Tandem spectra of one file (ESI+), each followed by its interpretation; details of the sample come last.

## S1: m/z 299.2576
299.2583 (100) precursor | 282.2794 (56) | 57.0706 (31) C4H9+ | 253.1965 (27) | 71.0862 (24) C5H11+ | 85.1017 (19) C6H13+ | 95.0860 (19) C7H11+ | 69.0704 (12) C5H9+ | 81.0703 (9) C6H9+ | 83.0859 (8) C6H11+ | 109.1017 (8) C8H13+ | 197.1322 (8) | 211.1479 (8) | 252.2688 (8) | 145.1018 (7) C11H13+ | 171.1177 (6) | 57.0341 (5) C3H5O+ | 67.0548 (5) C5H7+ | 179.0363 (5) | 127.1693 (4)
Result: Ion formula C18H35O3+; adduct and structure open. Likely class: Glycerolipids. Estimated probability 0.99. Retention 347 s.

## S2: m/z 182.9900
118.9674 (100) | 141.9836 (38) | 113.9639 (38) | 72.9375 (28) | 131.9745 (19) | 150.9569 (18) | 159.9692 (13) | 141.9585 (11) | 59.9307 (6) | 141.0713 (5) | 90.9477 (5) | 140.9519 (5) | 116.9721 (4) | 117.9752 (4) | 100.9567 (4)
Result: Reads as inorganic or metal-containing ion. Estimated probability 0.80. Retention 350 s.

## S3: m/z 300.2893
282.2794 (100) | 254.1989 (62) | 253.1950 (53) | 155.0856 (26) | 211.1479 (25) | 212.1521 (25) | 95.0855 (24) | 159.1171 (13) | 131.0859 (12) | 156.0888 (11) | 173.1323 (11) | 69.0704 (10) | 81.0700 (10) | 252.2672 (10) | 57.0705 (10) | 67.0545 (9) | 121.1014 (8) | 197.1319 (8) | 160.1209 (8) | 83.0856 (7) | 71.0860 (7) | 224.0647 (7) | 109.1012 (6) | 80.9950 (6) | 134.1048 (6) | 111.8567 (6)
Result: C18H38NO2+; most likely C18H37NO2 as [M+H]+. No structure assigned. Retention 353 s.

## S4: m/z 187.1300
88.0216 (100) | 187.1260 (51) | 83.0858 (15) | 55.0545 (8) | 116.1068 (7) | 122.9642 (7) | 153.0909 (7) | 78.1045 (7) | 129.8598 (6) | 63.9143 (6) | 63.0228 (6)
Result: No annotation. Retention 339 s.

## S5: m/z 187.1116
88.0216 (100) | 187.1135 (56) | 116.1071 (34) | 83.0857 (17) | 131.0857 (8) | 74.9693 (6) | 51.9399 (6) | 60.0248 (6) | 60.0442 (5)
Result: By mass alone: 131.0857 C10H11+. Retention 337 s.

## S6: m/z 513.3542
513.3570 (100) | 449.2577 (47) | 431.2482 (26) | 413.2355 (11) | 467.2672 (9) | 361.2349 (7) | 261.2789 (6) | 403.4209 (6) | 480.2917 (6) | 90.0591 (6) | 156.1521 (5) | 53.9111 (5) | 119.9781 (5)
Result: Tentative composition C30H50NaO5+. A better scan would help confirm this. Retention 344 s.

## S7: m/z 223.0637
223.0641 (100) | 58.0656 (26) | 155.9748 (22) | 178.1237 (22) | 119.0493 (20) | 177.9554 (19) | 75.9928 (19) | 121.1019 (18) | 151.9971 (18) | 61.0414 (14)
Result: Reads as inorganic or metal-containing ion. A better scan would help confirm this. Estimated probability 0.78. Retention 354 s.

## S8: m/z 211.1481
155.0856 (100) C12H11+ (C4H8 lost) | 211.1483 (27) precursor | 128.9510 (17) | 88.9527 (17) | 99.0442 (14) | 146.9617 (8) | 111.0802 (6) | 155.1066 (5) | 156.0890 (5) | 101.0969 (4) | 169.1007 (3) | 141.0906 (3) | 95.8768 (3)
Result: Ion formula C16H19+; adduct and structure open. A better scan would help confirm this. Estimated probability 0.96. Retention 355 s.

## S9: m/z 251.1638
195.1014 (100) C11H15O3+ (C4H8 lost) | 251.1638 (93) precursor | 57.0704 (81) C4H9+ | 139.0393 (9) C7H7O3+ | 196.1059 (7) | 210.7818 (5) | 72.9316 (4) | 88.9092 (4) | 207.9803 (4) | 74.9950 (4) | 119.0523 (3) | 109.1174 (3)
Result: Likely 3,5-Di-Tert-Butyl-4-Hydroxybenzoic Acid, CC(C)(C)c1cc(C(=O)O)cc(C(C)(C)C)c1O (C15H22O3, [M+H]+). Estimated probability 0.70. Retention 338 s.
Structure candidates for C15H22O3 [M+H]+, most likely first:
3,5-Di-Tert-Butyl-4-Hydroxybenzoic Acid, CC(C)(C)c1cc(C(=O)O)cc(C(C)(C)C)c1O 0.70
none of these 0.30

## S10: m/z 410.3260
357.2787 (100) C24H37O2+ (2 H2O + NH3 lost) | 356.2671 (35) | 338.2554 (16) | 339.2661 (13) | 374.2784 (12) | 358.2820 (10) | 215.1797 (9) C16H23+ | 95.0856 (9) C7H11+ | 135.1169 (9) C10H15+ | 149.1330 (8) C11H17+ | 121.1011 (8) C9H13+ | 161.1328 (7) C12H17+ | 107.0854 (7) C8H11+ | 195.1381 (7) C12H19O2+ | 175.1490 (7) C13H19+ | 81.0701 (7) C6H9+ | 147.1172 (7) C11H15+ | 243.2101 (7) | 189.1640 (6) C14H21+ | 149.0962 (6) C10H13O+ | 321.2561 (6) | 221.1537 (5) C14H21O2+ | 247.1694 (5) | 109.1013 (5) C8H13+ | 163.1485 (5) C12H19+ | 235.1694 (4) C15H23O2+ | 187.1480 (4) C14H19+ | 375.2818 (4)
Result: [M+NH4]+ of C24H40O4; probably Deoxycholic acid, CC(CCC(=O)O)C1CCC2C3CCC4CC(O)CCC4(C)C3CC(O)C12C or a near isomer. Estimated probability 0.82. Retention 346 s.
Structure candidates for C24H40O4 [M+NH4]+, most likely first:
Deoxycholic acid, CC(CCC(=O)O)C1CCC2C3CCC4CC(O)CCC4(C)C3CC(O)C12C 0.35
Hyodeoxycholic acid, CC(CCC(=O)O)C1CCC2C3CC(O)C4CC(O)CCC4(C)C3CCC12C 0.08
ChenoDeoxyCholic acid, CC(CCC(=O)O)C1CCC2C3C(O)CC4CC(O)CCC4(C)C3CCC12C 0.08
CC(CCC(=O)O)C1CCC2C3CCC4CC(O)CCC4(C)C3C(O)CC12C 0.04
11beta,12beta-Dihydroxy-5beta-cholan-24-oic Acid, CC(CCC(=O)O)C1CCC2C3CCC4CCCCC4(C)C3C(O)C(O)C12C 0.04
none of these 0.41

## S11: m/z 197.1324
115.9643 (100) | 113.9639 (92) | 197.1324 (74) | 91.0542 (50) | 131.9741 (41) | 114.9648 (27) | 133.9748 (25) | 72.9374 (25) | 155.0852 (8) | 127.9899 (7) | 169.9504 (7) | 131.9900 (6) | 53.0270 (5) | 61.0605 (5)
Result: Tentative composition C15H17+. A better scan would help confirm this. Much of the strong signal is not assigned to this ion. Retention 355 s.

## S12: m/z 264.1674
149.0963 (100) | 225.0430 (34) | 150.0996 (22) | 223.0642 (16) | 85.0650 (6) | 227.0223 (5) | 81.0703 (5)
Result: Tentative composition C16H23O3+. What was isolated is the M+1 isotope of that ion. Estimated probability 0.61. Retention 352 s.

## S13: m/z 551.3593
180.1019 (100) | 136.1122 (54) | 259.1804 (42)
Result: Ranked ion formulas (unconfirmed): C32H47N4O4+, score 0.14. By mass alone: 136.1122 C9H14N+. Retention 349 s.

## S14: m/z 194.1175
194.1176 (100) precursor | 135.0441 (58) C8H7O2+ (C3H9N lost) | 71.9522 (25) | 58.0657 (17) C3H8N+ | 130.9890 (11) | 112.9784 (10) | 111.9683 (6) | 107.0490 (4) C7H7O+ (C4H9NO lost) | 112.9666 (3) | 129.9795 (2)
Result: C11H16NO2+; most likely C11H16NO2 as [M]+. No structure assigned. Estimated probability 0.81. Retention 341 s.
Structure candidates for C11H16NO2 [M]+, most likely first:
(4-carboxyphenyl)methyl-trimethylazanium, C[N+](C)(C)Cc1ccc(C(=O)O)cc1 0.48
(3-carboxyphenyl)methyl-trimethylazanium, C[N+](C)(C)Cc1cccc(C(=O)O)c1 0.03
none of these 0.49

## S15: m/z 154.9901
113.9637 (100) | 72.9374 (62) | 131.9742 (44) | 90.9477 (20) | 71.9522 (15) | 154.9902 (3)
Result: Reads as inorganic or metal-containing ion. Estimated probability 0.80. Retention 336 s.

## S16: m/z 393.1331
179.0339 (100) C9H7O4+ | 299.0909 (80) C17H15O5+ (C6H6O lost) | 287.0910 (74) C16H15O5+ | 197.0447 (67) C9H9O5+ | 107.0493 (23) C7H7O+ | 167.0337 (14) C8H7O4+ | 300.0935 (11) | 147.0439 (6) C9H7O2+ | 288.0927 (4) | 180.0372 (4) | 205.0484 (3)
Result: Tentatively methylphelligrin A, COc1cc2c(c(O)c1Cc1ccccc1O)C(=O)CC(c1ccc(O)cc1)O2 or a related isomer (C23H20O6, [M+H]+). Estimated probability 0.52. Retention 335 s.
Structure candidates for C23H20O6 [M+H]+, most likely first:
COc1cc(O)c(Cc2ccccc2O)c(O)c1C(=O)C=Cc1ccc(O)cc1 0.17
methylphelligrin A, COc1cc2c(c(O)c1Cc1ccccc1O)C(=O)CC(c1ccc(O)cc1)O2 0.14
Methylphelligrin B, COc1cc(O)c2c(c1Cc1ccccc1O)OC(c1ccc(O)cc1)CC2=O 0.11
COc1cc(O)c(Cc2ccccc2O)c2c1C(=O)CC(c1ccc(O)cc1)O2 (in silico) 0.10
none of these 0.48

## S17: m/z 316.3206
316.3209 (100) precursor | 120.1021 (9) C5H14NO2+ | 102.0916 (8) C5H12NO+ | 270.1914 (6) | 228.1441 (4)
Result: Ion formula C19H42NO2+; adduct and structure open. Estimated probability 1.00. Retention 342 s.
Structure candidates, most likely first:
FA 19:0, CCCCCCCCCCCCCCCCCCC(=O)O as [M+NH4]+ 0.30
Methyl stearate, CCCCCCCCCCCCCCCCCC(=O)OC as [M+NH4]+ 0.08
bis(2-hydroxyethyl)-methyl-tetradecylazanium, CCCCCCCCCCCCCC[N+](C)(CCO)CCO as [M]+ 0.05
none of these 0.57

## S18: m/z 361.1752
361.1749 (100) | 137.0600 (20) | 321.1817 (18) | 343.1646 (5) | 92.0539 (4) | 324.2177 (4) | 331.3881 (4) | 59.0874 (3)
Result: Ranked ion formulas (unconfirmed): C19H25N2O5+, score 0.77. The first would be C19H24N2O5 as [M+H]+. Under C19H25N2O5+: assigned ions: 343.1646 C19H23N2O4+, 137.0600 C8H9O2+. Mass differences fit H2O to 343.1646. Retention 356 s.

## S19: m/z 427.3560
149.0963 (100) C10H13O+ | 189.1274 (32) C13H17O+ | 286.2468 (13) | 285.2433 (13) | 359.2192 (10) | 409.3501 (10) | 95.0855 (9) C7H11+ | 62.0604 (8) | 175.1124 (8) C12H15O+ | 123.1048 (7) | 148.0497 (7) | 98.8659 (7)
Result: Ion formula C29H47O2+; adduct and structure open. A better scan would help confirm this. Estimated probability 0.97. Retention 333 s.

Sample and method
Organism: Rattus norvegicus
MS platform: Q Exactive
Preparation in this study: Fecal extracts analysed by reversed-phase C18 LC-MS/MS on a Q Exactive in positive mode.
Study design: Fecal metabolomics of rats on a control or prebiotic diet, housed under normal light-dark cycles (NLD) or chronic disruption of rhythms (CDR), with sleep disruption (SD) or home cage (HC) conditions. The study asks how diet and circadian disruption change the gut metabolome.
Material: feces
Treatment: control diet
Setting: normal light-dark cycle
Project: ONR Primary - Rat - fecal
Accession: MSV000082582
